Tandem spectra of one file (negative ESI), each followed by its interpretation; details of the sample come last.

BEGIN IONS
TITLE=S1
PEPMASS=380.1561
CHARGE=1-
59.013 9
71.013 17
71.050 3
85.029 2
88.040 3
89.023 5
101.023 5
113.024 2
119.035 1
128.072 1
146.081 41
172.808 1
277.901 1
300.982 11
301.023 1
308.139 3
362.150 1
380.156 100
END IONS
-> No formula scored well. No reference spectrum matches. Retention time: 4.8 min. CE 40.

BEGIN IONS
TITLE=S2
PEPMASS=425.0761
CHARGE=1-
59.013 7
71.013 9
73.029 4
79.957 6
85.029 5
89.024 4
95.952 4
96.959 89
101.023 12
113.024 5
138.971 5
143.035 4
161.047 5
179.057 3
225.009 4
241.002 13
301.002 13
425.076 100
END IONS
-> Tentative composition C15H21O12S-. Retention time: 4.8 min. CE 40.
Peaks: 425.076 C15H21O12S- (precursor); 138.971 C2H3O5S-; 113.024 C5H5O3-; 101.023 C4H5O3-; 96.959 HO4S-; 89.024 C3H5O3-; 85.029 C4H5O2-; 73.029 C3H5O2-; 71.013 C3H3O2-; 59.013 C2H3O2-

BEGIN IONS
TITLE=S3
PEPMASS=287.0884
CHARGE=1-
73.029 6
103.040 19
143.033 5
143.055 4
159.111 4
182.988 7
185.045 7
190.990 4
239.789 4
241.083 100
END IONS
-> Tentative composition C11H15N2O7-. Retention time: 4.8 min. CE 40.

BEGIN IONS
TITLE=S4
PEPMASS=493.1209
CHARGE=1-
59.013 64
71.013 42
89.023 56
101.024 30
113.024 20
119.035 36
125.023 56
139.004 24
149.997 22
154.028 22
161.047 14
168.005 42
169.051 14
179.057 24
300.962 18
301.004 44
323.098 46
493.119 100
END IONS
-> Tentative composition C19H25O15-. A better scan would help confirm this. The spectrum may be mixed. Retention time: 4.8 min. CE 40.
Candidates for C19H26O15 [M-H]-, with the chance of each: O=C(O)c1cc(OC2OC(CO)C(O)C(O)C2O)c(O)c(OC2OC(CO)C(O)C(O)C2O)c1, p=0.14; O=C(O)c1cc(O)c(O)c(OC2OC(COC3OC(CO)C(O)(CO)C3O)C(O)C(O)C2O)c1, p=0.08; none of these, p=0.78
Peaks: 493.119 C19H25O15- (precursor); 323.098 C12H19O10-; 168.005 C7H4O5-•; 125.023 C6H5O3-; 119.035 C4H7O4-; 113.024 C5H5O3-; 101.024 C4H5O3-; 89.023 C3H5O3-; 71.013 C3H3O2-; 59.013 C2H3O2-

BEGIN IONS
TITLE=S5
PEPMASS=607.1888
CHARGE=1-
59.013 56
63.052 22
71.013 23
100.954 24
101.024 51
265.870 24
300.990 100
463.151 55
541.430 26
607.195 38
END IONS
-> Tentative composition C25H35O17-. A better scan would help confirm this. Retention time: 4.8 min. CE 40.

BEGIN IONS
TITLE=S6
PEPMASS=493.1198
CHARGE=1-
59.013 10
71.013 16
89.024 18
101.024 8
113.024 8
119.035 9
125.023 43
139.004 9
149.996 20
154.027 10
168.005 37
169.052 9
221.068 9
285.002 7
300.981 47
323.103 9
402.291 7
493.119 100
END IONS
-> Tentative composition C19H25O15-. A better scan would help confirm this. Retention time: 4.8 min. CE 40.
Candidates for C19H26O15 [M-H]-, with the chance of each: O=C(O)c1cc(OC2OC(CO)C(O)C(O)C2O)c(O)c(OC2OC(CO)C(O)C(O)C2O)c1, p=0.14; O=C(O)c1cc(O)c(O)c(OC2OC(COC3OC(CO)C(O)(CO)C3O)C(O)C(O)C2O)c1, p=0.08; none of these, p=0.78
Peaks: 493.119 C19H25O15- (precursor); 168.005 C7H4O5-•; 125.023 C6H5O3-; 119.035 C4H7O4-; 113.024 C5H5O3-; 101.024 C4H5O3-; 89.024 C3H5O3-; 71.013 C3H3O2-; 59.013 C2H3O2-

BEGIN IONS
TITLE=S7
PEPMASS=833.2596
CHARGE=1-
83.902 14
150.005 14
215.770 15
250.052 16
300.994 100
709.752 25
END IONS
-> Tentative composition C32H49O25-. This ion alone may not settle the call. Much of the strong signal is not assigned to this ion. Retention time: 4.8 min. CE 40.

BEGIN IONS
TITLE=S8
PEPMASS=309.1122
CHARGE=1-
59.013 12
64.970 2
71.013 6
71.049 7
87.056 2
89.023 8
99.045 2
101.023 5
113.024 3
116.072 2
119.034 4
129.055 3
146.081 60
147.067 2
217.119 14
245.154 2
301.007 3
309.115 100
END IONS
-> No formula scored well. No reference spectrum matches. The spectrum may be mixed. Retention time: 4.8 min. CE 40.

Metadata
Organism or sample type: Triticum aestivum
Instrument: Thermo Q Exactive HF-X Orbitrap
Preparation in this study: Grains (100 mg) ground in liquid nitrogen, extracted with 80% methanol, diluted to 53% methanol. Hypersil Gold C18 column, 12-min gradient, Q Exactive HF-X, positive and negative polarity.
Study design: Two high-quality wheat cultivars with different processing quality were compared by untargeted metabolomics of mature grains. The design compares cultivar ZM7698 with ZM22 (the control), with six replicates each, in positive and negative ionisation modes.
Strain: Zhoumai 22
Extract: 80% methanol
Method: negative polarity, C18
Material: grain
Project: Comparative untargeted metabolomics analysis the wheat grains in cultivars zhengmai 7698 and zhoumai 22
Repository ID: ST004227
